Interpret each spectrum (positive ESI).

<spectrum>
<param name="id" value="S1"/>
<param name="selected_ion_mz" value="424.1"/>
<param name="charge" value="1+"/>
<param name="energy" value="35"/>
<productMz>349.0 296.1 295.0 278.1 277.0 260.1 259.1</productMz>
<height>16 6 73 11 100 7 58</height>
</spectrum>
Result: Reads as metal adduct ion. Estimated probability 0.58. Observed at 11.6 min.

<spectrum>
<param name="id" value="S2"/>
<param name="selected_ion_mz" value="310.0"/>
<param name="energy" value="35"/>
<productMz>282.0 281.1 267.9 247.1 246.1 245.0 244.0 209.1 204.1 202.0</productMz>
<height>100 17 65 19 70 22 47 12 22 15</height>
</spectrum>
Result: Reads as inorganic or metal-containing ion. A better scan would help confirm this. Estimated probability 0.78. Observed at 13.3 min.

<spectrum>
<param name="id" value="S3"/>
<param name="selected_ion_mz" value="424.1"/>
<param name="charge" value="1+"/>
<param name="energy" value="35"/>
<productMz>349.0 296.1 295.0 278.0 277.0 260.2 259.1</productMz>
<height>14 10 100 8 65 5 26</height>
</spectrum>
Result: Reads as metal adduct ion. Estimated probability 0.58. Observed at 11.4 min.

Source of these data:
Listed for the study as a whole: Arabidopsis thaliana, blank sample
Acquired on: LTQ-FT (Thermo Fisher Scientific)
Run details: ecotype: Col-0; tissue: leaf; organism: Arabidopsis thaliana; genotype: wild-type
Data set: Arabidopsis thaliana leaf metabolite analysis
